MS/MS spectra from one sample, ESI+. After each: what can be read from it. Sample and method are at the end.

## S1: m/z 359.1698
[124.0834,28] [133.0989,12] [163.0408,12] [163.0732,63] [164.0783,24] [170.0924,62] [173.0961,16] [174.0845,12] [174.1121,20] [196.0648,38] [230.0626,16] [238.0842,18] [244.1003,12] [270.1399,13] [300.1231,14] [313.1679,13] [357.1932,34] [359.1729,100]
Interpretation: Precursor loses CH2O2 to 313.1679. No formula scored well. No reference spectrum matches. tR 2.4 min.

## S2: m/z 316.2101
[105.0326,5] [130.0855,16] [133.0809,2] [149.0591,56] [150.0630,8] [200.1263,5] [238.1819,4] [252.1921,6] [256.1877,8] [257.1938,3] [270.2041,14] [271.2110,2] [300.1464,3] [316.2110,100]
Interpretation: Best ion formula, uncertain: C16H30NO5+. A better scan would help confirm this. Confidence 0.79. tR 3.0 min.
Peaks:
  105.0326 C7H5O+
  130.0855 C6H12NO2+
  149.0591 C9H9O2+
  200.1263 C10H18NO3+
  238.1819 C14H24NO2+
  270.2041 C15H28NO3+
  316.2110 C16H30NO5+ (precursor)

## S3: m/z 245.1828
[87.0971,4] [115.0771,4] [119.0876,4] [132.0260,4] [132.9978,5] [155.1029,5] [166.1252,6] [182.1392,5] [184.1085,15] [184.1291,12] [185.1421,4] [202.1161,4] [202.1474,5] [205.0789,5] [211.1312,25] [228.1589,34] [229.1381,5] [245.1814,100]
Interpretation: Precursor loses NH3 to 228.1589. Tentative formulas, best first: C12H25N2O3+ (score 0.30, explains 31%). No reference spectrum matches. tR 2.0 min.

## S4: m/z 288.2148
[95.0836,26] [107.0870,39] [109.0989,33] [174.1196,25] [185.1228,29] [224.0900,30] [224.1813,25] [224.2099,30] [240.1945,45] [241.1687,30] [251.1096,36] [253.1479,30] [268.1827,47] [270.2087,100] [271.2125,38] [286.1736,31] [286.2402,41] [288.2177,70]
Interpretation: Best ion formula, uncertain: C15H30NO4+. Much of the strong signal is not assigned to this ion. tR 4.1 min.

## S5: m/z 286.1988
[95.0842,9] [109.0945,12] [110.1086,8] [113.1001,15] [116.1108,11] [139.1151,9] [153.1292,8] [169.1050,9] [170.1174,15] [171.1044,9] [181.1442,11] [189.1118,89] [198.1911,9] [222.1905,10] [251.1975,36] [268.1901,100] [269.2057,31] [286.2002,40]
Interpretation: Best ion formula, uncertain: C15H28NO4+. Confidence 0.54. tR 4.9 min.
Peaks:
  95.0842 C7H11+
  153.1292 C10H17O+
  170.1174 C9H16NO2+
  189.1118 C9H17O4+
  268.1901 C15H26NO3+
  286.2002 C15H28NO4+ (precursor)

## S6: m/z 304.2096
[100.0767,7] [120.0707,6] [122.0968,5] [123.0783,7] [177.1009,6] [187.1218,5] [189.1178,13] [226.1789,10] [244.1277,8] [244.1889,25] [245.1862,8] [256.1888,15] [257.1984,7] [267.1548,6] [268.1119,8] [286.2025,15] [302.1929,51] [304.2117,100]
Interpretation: Precursor loses C2H4O2 to 244.1889. By mass alone: 122.0968 C8H12N+. No formula scored well. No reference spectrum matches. tR 2.6 min.

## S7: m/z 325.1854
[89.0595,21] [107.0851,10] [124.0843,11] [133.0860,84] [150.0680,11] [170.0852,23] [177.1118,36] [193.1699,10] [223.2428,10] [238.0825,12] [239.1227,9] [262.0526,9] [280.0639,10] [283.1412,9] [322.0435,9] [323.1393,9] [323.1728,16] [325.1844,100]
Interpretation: C15H25N4O4+; most likely C15H24N4O4 as [M+H]+. No structure assigned. Likely class: Carboxylic acids and derivatives. A better scan would help confirm this. Confidence 0.85. tR 2.3 min.
Peaks:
  107.0851 C8H11+
  193.1699 C12H21N2+
  238.0825 C10H12N3O4+
  283.1412 C12H19N4O4+
  325.1844 C15H25N4O4+ (precursor)

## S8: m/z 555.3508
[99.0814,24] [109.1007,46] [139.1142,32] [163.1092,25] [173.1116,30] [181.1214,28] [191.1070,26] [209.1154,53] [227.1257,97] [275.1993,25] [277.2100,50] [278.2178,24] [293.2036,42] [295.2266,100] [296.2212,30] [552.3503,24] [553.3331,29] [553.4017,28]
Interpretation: No formula scored well. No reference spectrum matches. tR 5.0 min.

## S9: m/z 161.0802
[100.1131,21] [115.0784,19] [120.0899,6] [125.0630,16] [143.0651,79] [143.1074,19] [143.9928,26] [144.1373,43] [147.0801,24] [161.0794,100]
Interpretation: Best ion formula, uncertain: C7H13O4+. Much of the strong signal is not assigned to this ion. tR 2.1 min.

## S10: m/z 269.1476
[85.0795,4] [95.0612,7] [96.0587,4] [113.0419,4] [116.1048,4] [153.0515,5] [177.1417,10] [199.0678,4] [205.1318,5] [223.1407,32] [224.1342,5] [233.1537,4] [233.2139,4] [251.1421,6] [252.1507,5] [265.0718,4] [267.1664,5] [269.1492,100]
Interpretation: Precursor loses CH2O2 + H2O to 205.1318. By mass alone: 95.0612 C5H7N2+. No formula scored well. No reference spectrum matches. tR 2.4 min.

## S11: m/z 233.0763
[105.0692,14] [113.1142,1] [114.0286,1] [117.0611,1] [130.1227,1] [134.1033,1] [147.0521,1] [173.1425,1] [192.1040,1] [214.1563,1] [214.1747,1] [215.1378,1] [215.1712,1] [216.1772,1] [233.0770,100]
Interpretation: Best ion formula, uncertain: C11H14NaO4+. Another ion of the same compound would help confirm this. Confidence 0.76. tR 3.6 min.

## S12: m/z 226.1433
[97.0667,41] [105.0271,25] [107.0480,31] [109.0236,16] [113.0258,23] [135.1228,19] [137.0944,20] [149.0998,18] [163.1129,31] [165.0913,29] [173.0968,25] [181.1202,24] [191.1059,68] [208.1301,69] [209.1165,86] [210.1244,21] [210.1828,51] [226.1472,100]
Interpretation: Precursor loses NH3 to 209.1165, H2O + NH3 to 191.1059. No formula scored well. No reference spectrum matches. tR 4.7 min.

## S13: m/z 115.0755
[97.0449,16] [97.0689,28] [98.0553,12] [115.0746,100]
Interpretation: Best ion formula, uncertain: C6H11O2+. tR 1.9 min.

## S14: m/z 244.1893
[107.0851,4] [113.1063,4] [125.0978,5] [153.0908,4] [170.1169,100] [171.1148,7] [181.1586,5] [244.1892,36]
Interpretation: C13H26NO3+; most likely C13H25NO3 as [M+H]+. No structure assigned. Confidence 0.82. tR 4.5 min.
Peaks:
  107.0851 C8H11+
  125.0978 C8H13O+
  170.1169 C9H16NO2+
  181.1586 C12H21O+
  244.1892 C13H26NO3+ (precursor)

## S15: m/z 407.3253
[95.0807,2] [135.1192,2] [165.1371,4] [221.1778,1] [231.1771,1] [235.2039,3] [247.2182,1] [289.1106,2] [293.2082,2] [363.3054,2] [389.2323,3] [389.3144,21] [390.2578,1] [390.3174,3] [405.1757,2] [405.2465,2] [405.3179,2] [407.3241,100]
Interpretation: Precursor loses H2O to 389.3144. Tentative formulas, best first: C24H43N2O3+ (score 0.80, explains 50%). If right, neutral C24H42N2O3, [M+H]+. If C24H43N2O3+: fragments: 389.3144 C24H41N2O2+, 293.2082 C18H29O3+, 247.2182 C16H27N2+, 165.1371 C10H17N2+. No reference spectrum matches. tR 4.5 min.

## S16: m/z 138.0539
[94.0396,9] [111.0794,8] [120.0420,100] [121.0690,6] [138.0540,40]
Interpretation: Best ion formula, uncertain: C7H8NO2+. A better scan would help confirm this. tR 2.1 min.

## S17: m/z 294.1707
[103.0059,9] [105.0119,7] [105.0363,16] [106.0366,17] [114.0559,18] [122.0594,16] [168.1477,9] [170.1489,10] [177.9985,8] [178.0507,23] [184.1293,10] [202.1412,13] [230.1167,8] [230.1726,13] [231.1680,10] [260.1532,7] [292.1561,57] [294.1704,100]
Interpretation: By mass alone: 114.0559 C5H8NO2+. Tentative formulas, best first: C16H24NO4+ (score 0.27, explains 46%). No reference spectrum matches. tR 2.3 min.

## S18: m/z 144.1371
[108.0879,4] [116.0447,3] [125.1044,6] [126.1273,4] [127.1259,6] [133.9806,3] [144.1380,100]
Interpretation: Best ion formula, uncertain: C8H18NO+. A better scan would help confirm this. tR 1.8 min.

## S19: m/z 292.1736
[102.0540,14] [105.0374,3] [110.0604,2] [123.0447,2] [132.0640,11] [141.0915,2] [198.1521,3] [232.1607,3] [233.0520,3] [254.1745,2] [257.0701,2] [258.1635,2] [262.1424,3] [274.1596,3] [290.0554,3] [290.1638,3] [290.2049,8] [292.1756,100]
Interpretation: By mass alone: 132.0640 C5H10NO3+, 102.0540 C4H8NO2+. No formula scored well. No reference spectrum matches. tR 2.4 min.

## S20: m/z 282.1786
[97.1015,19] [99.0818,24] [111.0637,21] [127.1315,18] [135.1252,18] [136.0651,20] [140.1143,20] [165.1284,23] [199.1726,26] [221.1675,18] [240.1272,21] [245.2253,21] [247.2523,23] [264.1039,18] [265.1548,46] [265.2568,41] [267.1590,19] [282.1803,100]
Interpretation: Precursor loses NH3 to 265.1548. By mass alone: 97.1015 C7H13+. No formula scored well. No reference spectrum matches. tR 2.0 min.

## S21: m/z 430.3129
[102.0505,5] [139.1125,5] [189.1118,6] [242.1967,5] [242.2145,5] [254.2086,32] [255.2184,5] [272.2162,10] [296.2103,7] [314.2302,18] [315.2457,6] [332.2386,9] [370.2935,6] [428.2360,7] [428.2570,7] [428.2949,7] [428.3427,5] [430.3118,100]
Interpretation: Precursor loses C2H4O2 to 370.2935. No formula scored well. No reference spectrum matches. tR 4.5 min.

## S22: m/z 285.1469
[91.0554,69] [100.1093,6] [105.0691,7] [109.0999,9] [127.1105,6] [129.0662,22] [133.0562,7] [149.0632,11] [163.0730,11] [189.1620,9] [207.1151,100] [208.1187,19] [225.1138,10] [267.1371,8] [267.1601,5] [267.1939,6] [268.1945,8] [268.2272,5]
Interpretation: Best ion formula, uncertain: C18H21O3+. Confidence 0.57. tR 5.0 min.
Chance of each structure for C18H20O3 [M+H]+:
  3-Hydroxy-1,4-diphenylbutan-2-yl-acetate, CC(=O)OC(Cc1ccccc1)C(O)Cc1ccccc1: 0.13
  COC(=O)C1=CCCC2CC(Cc3ccccc3)C3OC123: 0.03
  something else: 0.84
Peaks:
  91.0554 C7H7+
  105.0691 C8H9+
  109.0999 C8H13+
  127.1105 C8H15O+
  207.1151 C16H15+
  267.1371 C18H19O2+

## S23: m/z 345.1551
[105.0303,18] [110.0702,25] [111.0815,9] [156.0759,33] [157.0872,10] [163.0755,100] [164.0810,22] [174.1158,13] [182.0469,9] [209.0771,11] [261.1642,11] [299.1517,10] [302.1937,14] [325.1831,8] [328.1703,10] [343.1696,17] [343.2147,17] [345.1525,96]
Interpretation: C17H21N4O4+; most likely C17H20N4O4 as [M+H]+. No structure assigned. A better scan would help confirm this. Confidence 0.80. tR 2.4 min.
Chance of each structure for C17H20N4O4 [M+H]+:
  O=C(CC(=O)NC(Cc1cnc[nH]1)C(=O)O)NCCc1ccccc1 (in silico): 0.16
  something else: 0.84
Peaks:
  105.0303 C2H5N2O3+
  110.0702 C5H8N3+
  111.0815 C7H11O+
  156.0759 C6H10N3O2+
  157.0872 C8H13O3+
  163.0755 C10H11O2+
  299.1517 C16H19N4O2+
  345.1525 C17H21N4O4+ (precursor)

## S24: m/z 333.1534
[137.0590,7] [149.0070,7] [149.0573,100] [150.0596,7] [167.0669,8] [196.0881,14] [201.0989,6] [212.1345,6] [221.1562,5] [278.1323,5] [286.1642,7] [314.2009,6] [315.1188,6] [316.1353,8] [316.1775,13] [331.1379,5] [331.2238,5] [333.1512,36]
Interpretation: Best ion formula, uncertain: C18H22NO5+. The selected precursor is its M+1 isotope peak. tR 2.2 min.

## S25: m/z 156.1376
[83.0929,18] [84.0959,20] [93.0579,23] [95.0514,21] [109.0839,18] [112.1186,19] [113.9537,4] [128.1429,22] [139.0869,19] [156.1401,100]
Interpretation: Best ion formula, uncertain: C9H18NO+. A better scan would help confirm this. tR 2.2 min.

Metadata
Sample origin: Homo sapiens
Acquired on: maXis
Preparation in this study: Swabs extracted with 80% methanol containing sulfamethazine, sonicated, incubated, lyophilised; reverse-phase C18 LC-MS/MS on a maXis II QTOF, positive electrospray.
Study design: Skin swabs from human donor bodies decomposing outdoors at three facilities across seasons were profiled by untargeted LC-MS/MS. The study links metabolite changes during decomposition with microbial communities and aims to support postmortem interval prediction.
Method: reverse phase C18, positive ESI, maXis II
Material: skin swab
Treatment: decomposition of donor body outdoors
Clinical group: deceased
Extract: 80% methanol
Data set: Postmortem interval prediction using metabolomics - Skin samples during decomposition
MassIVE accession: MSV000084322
